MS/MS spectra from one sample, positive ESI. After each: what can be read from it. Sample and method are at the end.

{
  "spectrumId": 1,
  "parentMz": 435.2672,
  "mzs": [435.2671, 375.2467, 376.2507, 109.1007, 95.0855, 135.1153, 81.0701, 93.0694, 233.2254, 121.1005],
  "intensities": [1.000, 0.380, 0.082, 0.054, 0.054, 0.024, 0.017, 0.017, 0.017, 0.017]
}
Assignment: Ion C23H40NaO6+, likely [M+Na]+ of C23H40O6; structure open. This scan alone may not settle the call. Estimated probability 0.78. Observed at 535 s.
Assigned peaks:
m/z 435.2671 precursor
m/z 375.2467 C21H36NaO4+ (loss of C2H4O2)
m/z 109.1007 C8H13+
m/z 95.0855 C7H11+
m/z 93.0694 C7H9+
m/z 81.0701 C6H9+
Chance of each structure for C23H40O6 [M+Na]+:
2,4-diacetyloxyheptadec-16-enyl acetate, C=CCCCCCCCCCCCC(CC(COC(C)=O)OC(C)=O)OC(C)=O: 0.17
none of these: 0.83

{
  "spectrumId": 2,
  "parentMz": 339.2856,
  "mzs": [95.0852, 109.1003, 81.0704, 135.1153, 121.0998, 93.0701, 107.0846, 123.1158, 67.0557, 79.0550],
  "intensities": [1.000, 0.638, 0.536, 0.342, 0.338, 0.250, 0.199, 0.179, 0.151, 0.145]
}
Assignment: Ion C21H39O3+, likely [M+H-H2O]+ of C21H40O4; structure open. Estimated probability 0.85. Observed at 502 s.
Assigned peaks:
m/z 135.1153 C10H15+
m/z 123.1158 C9H15+
m/z 121.0998 C9H13+
m/z 109.1003 C8H13+
m/z 107.0846 C8H11+
m/z 95.0852 C7H11+
m/z 93.0701 C7H9+
m/z 81.0704 C6H9+
m/z 79.0550 C6H7+
m/z 67.0557 C5H7+

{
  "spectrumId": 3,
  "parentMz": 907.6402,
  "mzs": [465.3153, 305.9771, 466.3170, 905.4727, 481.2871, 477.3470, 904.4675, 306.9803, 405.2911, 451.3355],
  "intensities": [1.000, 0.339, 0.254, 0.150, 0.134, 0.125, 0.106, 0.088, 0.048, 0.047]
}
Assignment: Ion C50H92NaO12+, likely [2M+Na]+ of C25H46O6; structure open. This ion alone may not settle the call. Estimated probability 0.82. Observed at 590 s.

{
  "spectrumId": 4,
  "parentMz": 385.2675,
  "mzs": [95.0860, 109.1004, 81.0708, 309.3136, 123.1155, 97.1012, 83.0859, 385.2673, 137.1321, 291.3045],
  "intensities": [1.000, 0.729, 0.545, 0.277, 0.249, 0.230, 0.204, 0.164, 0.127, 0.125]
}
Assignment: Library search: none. Formula candidates: C24H37N2S+, score 0.30; C20H37N2O5+, score 0.17. By mass alone: 97.1012 C7H13+, 95.0860 C7H11+, 83.0859 C6H11+, 81.0708 C6H9+. Observed at 567 s.

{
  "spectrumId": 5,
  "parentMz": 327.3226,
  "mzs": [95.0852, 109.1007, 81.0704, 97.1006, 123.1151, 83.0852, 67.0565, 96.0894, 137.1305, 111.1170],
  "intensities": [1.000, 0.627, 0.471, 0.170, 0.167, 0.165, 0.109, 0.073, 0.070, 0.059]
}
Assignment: Ion C21H43O2+, likely [M+H]+ of C21H42O2; structure open. Estimated probability 0.85. Observed at 536 s.
Assigned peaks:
m/z 111.1170 C8H15+
m/z 109.1007 C8H13+
m/z 97.1006 C7H13+
m/z 95.0852 C7H11+
m/z 83.0852 C6H11+
m/z 81.0704 C6H9+
Chance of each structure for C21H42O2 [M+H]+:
henicos-12-ene-1,2-diol, CCCCCCCCC=CCCCCCCCCCC(O)CO: 0.07
10-hydroxyhenicosan-2-one, CCCCCCCCCCCC(O)CCCCCCCC(C)=O: 0.03
none of these: 0.90

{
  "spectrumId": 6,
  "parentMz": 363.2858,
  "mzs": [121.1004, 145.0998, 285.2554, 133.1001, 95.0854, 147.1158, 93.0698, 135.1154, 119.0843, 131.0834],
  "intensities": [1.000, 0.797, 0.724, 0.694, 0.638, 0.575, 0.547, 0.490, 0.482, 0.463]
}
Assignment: Tentative composition C21H40NaO3+. This ion alone may not settle the call. Estimated probability 0.69. Observed at 520 s.
Assigned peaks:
m/z 95.0854 C7H11+
m/z 93.0698 C7H9+

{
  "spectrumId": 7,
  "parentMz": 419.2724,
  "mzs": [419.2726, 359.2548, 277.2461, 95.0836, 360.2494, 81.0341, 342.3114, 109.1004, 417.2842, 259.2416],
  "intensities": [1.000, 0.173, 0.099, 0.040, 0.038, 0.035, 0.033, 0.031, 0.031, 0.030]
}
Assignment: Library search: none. No confident formula. Losses from the precursor: C2H4O2 to 359.2548. Observed at 542 s.

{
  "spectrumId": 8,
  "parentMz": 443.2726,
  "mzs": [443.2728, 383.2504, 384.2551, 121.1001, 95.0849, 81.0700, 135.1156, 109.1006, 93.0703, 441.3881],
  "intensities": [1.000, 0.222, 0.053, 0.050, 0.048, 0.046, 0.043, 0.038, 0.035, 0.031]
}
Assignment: Ion C25H40NaO5+, likely [M+Na]+ of C25H40O5; structure open. This scan alone may not settle the call. Estimated probability 0.90. Observed at 539 s.
Assigned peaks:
m/z 443.2728 precursor
m/z 109.1006 C8H13+
m/z 95.0849 C7H11+
m/z 93.0703 C7H9+
m/z 81.0700 C6H9+

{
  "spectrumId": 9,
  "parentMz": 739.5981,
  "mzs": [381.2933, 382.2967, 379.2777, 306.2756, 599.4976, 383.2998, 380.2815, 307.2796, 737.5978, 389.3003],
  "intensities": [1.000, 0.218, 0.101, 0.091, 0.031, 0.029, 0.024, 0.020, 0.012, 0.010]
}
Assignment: Tentative composition C42H84NaO8+. This scan alone may not settle the call. Much of the strong signal is not assigned to this ion. Observed at 533 s.

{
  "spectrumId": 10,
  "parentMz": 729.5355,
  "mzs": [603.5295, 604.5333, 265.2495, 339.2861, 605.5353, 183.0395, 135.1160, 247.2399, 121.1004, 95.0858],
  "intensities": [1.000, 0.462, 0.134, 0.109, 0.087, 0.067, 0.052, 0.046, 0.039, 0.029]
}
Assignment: Ion C41H78O8P+, likely [M+H]+ of C41H77O8P; structure open. Estimated probability 0.92. Observed at 588 s.
Assigned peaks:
m/z 339.2861 C21H39O3+
m/z 247.2399 C18H31+
m/z 135.1160 C10H15+
Chance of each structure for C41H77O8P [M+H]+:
CCCCCCCCC=CCCCCCCCC(=O)OCC(COP(=O)(O)OCC)OC(=O)CCCCCCCC=CCCCCCCCC: 0.30
CCCCCCCCC=CCCCCCCCC(=O)OCC(COP(=O)(OC)OC)OC(=O)CCCCCCCC=CCCCCCCCC: 0.07
CCCCCCCC=CCCCCCCCC(=O)OCC(COP(=O)(O)OCC)OC(=O)CCCCCCCC=CCCCCCCCCC: 0.05
none of these: 0.58

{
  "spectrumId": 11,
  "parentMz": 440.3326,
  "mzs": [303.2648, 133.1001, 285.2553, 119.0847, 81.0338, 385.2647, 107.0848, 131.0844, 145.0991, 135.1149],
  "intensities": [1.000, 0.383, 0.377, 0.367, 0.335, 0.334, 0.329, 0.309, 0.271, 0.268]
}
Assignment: Ion C25H46NO5+, likely [M+NH4]+ of C25H42O5; structure open. This ion alone may not settle the call. Estimated probability 0.83. Observed at 551 s.
Assigned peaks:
m/z 133.1001 C10H13+
m/z 131.0844 C10H11+
m/z 119.0847 C9H11+
m/z 107.0848 C8H11+
m/z 81.0338 C5H5O+

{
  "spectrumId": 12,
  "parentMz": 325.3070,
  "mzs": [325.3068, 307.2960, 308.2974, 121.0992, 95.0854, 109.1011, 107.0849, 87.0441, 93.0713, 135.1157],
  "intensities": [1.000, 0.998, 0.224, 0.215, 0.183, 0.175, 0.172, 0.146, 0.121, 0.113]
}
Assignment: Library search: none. No confident formula. Losses from the precursor: H2O to 307.2960. By mass alone: 93.0713 C7H9+, 87.0441 C4H7O2+. Observed at 542 s.

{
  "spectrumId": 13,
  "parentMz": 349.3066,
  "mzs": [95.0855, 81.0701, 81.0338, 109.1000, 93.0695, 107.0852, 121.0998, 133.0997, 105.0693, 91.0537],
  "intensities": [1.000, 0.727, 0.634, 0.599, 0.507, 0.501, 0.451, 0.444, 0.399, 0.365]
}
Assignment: A weak lead: FA 21:3 ethyl ester, C23H40O2, [M+H]+. Estimated probability 0.51. Observed at 532 s.
Assigned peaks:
m/z 133.0997 C10H13+
m/z 121.0998 C9H13+
m/z 109.1000 C8H13+
m/z 107.0852 C8H11+
m/z 105.0693 C8H9+
m/z 95.0855 C7H11+
m/z 93.0695 C7H9+
m/z 91.0537 C7H7+
m/z 81.0701 C6H9+
m/z 81.0338 C5H5O+

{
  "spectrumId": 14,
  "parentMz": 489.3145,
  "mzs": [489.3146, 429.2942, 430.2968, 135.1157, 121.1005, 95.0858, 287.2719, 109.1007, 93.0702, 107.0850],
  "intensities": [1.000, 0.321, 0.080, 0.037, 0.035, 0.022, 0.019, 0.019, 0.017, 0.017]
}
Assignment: Ion C27H46NaO6+, likely [M+Na]+ of C27H46O6; structure open. This scan alone may not settle the call. Estimated probability 0.76. Observed at 571 s.
Assigned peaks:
m/z 489.3146 precursor
m/z 429.2942 C25H42NaO4+ (loss of C2H4O2)
m/z 109.1007 C8H13+
m/z 107.0850 C8H11+
m/z 95.0858 C7H11+
m/z 93.0702 C7H9+
Chance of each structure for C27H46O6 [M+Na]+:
CC(=O)OCCC(CCCC1(C)C(C)CCC2(C)C(COC(C)=O)CCCC12)COC(C)=O (in silico): 0.08
CC(=O)OCCC(C)CCC1(C)C(C)C(OC(C)=O)C(OC(C)=O)C2C(C)(C)CCCC21C (in silico): 0.04
none of these: 0.88

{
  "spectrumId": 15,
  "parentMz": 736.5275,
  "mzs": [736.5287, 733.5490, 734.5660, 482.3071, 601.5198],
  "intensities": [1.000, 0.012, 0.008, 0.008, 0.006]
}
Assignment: Tentative composition C42H75NO7P+. This scan alone may not settle the call. Observed at 595 s.

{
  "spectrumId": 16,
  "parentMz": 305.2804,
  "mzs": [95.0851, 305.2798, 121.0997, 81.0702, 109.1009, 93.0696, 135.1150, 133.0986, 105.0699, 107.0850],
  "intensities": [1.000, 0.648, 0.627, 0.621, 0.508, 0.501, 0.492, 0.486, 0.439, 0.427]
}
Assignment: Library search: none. Formula candidates: C21H37O+, score 0.64; C16H37N2O3+, score 0.11. Assuming C21H37O+: assigned ions: 121.0997 C9H13+, 109.1009 C8H13+, 107.0850 C8H11+, 105.0699 C8H9+, 95.0851 C7H11+, 93.0696 C7H9+, 81.0702 C6H9+. Observed at 510 s.

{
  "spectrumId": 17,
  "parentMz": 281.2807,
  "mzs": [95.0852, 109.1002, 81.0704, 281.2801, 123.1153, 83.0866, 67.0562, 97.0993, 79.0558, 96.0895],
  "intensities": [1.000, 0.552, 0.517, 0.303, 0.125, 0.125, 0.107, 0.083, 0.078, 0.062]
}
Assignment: Ion C19H37O+, likely [M+H]+ of C19H36O; structure open. Estimated probability 0.73. Observed at 531 s.
Assigned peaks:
m/z 123.1153 C9H15+
m/z 109.1002 C8H13+
m/z 95.0852 C7H11+
m/z 83.0866 C6H11+
m/z 81.0704 C6H9+
m/z 79.0558 C6H7+

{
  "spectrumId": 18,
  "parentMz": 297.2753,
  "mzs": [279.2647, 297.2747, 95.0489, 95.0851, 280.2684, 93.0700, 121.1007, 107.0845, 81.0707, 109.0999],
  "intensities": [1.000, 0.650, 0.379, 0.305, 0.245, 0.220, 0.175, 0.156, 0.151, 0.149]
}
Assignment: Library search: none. No confident formula. Losses from the precursor: H2O to 279.2647. By mass alone: 81.0707 C6H9+. Observed at 501 s.

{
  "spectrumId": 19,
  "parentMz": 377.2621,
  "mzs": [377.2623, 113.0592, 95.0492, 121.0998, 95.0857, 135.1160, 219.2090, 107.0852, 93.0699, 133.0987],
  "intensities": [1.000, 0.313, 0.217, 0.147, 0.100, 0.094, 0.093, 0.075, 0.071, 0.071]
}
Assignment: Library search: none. Formula candidates: C18H37N2O6+, score 0.10. Observed at 507 s.

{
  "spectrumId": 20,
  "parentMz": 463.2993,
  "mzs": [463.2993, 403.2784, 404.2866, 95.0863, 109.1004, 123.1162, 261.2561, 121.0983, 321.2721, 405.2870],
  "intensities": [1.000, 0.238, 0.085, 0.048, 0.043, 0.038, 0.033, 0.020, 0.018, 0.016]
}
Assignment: Tentative composition C25H44NaO6+. Observed at 566 s.
Assigned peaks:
m/z 463.2993 precursor
m/z 403.2784 C23H40NaO4+ (loss of C2H4O2)
m/z 95.0863 C7H11+

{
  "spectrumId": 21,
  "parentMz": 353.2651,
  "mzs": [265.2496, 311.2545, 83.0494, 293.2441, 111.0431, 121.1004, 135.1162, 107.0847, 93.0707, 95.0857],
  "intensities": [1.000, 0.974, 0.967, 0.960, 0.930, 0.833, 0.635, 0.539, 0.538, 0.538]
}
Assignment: Ion C21H37O4+, likely [M+H]+ of C21H36O4; structure open. Estimated probability 0.71. Observed at 540 s.
Assigned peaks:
m/z 135.1162 C10H15+
m/z 121.1004 C9H13+
m/z 111.0431 C6H7O2+
m/z 107.0847 C8H11+
m/z 95.0857 C7H11+
m/z 93.0707 C7H9+
m/z 83.0494 C5H7O+

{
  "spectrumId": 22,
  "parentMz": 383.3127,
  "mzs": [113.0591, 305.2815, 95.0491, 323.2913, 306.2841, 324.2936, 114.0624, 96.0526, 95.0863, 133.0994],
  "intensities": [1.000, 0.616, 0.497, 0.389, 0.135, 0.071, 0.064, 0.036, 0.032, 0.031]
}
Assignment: Ion C23H43O4+, likely [M+H]+ of C23H42O4; structure open. Estimated probability 0.85. Observed at 559 s.
Assigned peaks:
m/z 323.2913 C21H39O2+ (loss of C2H4O2)
m/z 305.2815 C21H37O+ (loss of C2H6O3)
m/z 113.0591 C6H9O2+
m/z 95.0491 C6H7O+
Chance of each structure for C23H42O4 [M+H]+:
[(E)-2-hydroxy-4-oxohenicos-5-enyl] acetate, CCCCCCCCCCCCCCCC=CC(=O)CC(O)COC(C)=O: 0.31
[(2R,3R,4R)-4-hexadecyl-2-methyl-5-oxooxolan-3-yl] acetate, CCCCCCCCCCCCCCCCC1C(=O)OC(C)C1OC(C)=O: 0.04
Plakevulin A, CCCCCCCCCCCCCCCCC1(O)C=CC(O)C1C(=O)OC: 0.04
none of these: 0.61

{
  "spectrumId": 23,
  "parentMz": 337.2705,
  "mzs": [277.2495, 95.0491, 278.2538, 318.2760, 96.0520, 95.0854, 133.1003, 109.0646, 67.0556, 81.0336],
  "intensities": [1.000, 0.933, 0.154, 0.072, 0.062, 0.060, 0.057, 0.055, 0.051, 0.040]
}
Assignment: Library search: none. No confident formula. Losses from the precursor: C2H4O2 to 277.2495. By mass alone: 67.0556 C5H7+. Observed at 524 s.

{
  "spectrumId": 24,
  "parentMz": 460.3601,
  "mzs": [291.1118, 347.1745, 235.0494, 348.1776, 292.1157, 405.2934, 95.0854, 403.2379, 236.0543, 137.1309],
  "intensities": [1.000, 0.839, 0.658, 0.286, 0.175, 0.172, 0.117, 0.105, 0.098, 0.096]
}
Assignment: Ion formula C25H50NO6+; adduct and structure open. This ion alone may not settle the call. Much of the strong signal is not assigned to this ion. Observed at 589 s.

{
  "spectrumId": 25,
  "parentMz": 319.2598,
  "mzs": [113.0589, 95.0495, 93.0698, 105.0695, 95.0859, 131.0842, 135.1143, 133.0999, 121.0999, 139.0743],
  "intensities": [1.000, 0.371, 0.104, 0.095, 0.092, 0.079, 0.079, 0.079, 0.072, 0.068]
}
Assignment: Tentative composition C21H35O2+. This scan alone may not settle the call. Estimated probability 0.63. Observed at 506 s.
Assigned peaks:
m/z 139.0743 C8H11O2+
m/z 133.0999 C10H13+
m/z 131.0842 C10H11+
m/z 121.0999 C9H13+
m/z 113.0589 C6H9O2+
m/z 105.0695 C8H9+
m/z 95.0859 C7H11+
m/z 95.0495 C6H7O+
m/z 93.0698 C7H9+

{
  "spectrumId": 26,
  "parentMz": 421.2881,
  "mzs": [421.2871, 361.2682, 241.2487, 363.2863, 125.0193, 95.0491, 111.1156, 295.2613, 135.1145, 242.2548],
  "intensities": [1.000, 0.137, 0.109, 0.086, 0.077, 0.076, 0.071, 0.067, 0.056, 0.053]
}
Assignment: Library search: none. No confident formula. Losses from the precursor: C2H4O2 to 361.2682. By mass alone: 111.1156 C8H15+. Observed at 536 s.

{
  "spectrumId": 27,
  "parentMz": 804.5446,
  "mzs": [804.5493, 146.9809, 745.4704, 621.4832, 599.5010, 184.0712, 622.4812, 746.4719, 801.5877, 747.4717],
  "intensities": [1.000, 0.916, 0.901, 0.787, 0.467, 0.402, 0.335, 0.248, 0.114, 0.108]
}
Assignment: Tentative composition C44H80NNaO8P+. Estimated probability 0.77. Observed at 600 s.
Assigned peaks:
m/z 804.5493 precursor
m/z 745.4704 C41H71NaO8P+ (loss of C3H9N)
m/z 146.9809 C2H5NaO4P+

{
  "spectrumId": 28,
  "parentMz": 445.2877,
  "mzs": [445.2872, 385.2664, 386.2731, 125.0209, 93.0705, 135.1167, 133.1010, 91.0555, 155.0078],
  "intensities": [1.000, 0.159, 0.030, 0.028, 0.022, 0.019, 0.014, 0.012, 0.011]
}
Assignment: Ion C25H42NaO5+, likely [M+Na]+ of C25H42O5; structure open. Observed at 527 s.

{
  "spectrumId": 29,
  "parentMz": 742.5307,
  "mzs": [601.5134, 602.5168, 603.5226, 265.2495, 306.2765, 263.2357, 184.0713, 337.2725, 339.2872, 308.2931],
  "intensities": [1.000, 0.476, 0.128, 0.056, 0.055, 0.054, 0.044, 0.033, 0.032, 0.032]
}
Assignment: Ion C41H77NO8P+, likely [M+H]+ of C41H76NO8P; structure open. This scan alone may not settle the call. Estimated probability 0.80. Observed at 581 s.
Assigned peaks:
m/z 306.2765 C20H36NO+
m/z 263.2357 C18H31O+

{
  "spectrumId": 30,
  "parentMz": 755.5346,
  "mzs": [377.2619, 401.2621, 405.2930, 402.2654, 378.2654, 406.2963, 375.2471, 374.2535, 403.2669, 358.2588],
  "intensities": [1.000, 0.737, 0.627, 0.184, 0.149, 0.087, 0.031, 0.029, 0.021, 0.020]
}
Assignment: Tentative composition C41H76N2O8P+. Estimated probability 0.53. Observed at 508 s.

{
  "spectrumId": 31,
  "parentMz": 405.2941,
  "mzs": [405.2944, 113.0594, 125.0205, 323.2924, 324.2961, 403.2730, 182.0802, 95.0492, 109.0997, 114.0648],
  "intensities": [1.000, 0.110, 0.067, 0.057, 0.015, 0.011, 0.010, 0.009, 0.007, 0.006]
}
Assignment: Ion C23H42NaO4+, likely [M+Na]+ of C23H42O4; structure open. This ion alone may not settle the call. Estimated probability 0.79. Observed at 558 s.
Assigned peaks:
m/z 405.2944 precursor
m/z 125.0205 C4H6NaO3+
m/z 113.0594 C6H9O2+
m/z 95.0492 C6H7O+

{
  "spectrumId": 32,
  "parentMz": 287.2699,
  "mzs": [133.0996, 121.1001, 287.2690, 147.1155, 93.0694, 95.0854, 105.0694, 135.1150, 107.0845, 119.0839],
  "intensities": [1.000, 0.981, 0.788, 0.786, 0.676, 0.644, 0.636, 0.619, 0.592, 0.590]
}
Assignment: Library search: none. Formula candidates: C21H35+, score 0.16. Observed at 512 s.

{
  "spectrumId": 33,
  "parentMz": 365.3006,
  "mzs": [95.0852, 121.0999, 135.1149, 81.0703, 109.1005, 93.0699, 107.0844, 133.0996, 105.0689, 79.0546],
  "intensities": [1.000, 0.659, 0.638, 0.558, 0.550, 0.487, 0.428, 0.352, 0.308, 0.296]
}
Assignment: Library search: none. No confident formula. By mass alone: 81.0703 C6H9+, 79.0546 C6H7+. Observed at 499 s.

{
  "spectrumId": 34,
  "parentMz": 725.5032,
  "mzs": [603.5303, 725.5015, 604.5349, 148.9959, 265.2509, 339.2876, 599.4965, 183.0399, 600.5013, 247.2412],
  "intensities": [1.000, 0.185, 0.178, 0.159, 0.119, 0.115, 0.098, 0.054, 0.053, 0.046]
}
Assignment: Ion C41H74O8P+, likely [M+H]+ of C41H73O8P; structure open. This scan alone may not settle the call. Estimated probability 0.72. Observed at 597 s.
Assigned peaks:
m/z 339.2876 C21H39O3+
m/z 265.2509 C18H33O+
m/z 247.2412 C18H31+
m/z 183.0399 C5H12O5P+
Chance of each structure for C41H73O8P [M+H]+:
CCCCCC=CCC=CCCCCCCCC(=O)OCC(COP(=O)(O)OCC)OC(=O)CCCCCCCC=CCC=CCCCCC: 0.30
CCC=CCC=CCC=CCCCCCCCCCC(=O)OC(COC(=O)CCCCCCCC=CCCCCCC)COP(=O)(O)OCC: 0.06
none of these: 0.64

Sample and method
Source given for the study: food metagenome
Mass spectrometer: maXis
Method: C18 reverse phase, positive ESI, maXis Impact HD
Extract: ethanol-water
Material: food
Study: GFOP - Food - Plate1-26;28
Tags: Food, Global FoodOmics, GFOP, Beverage
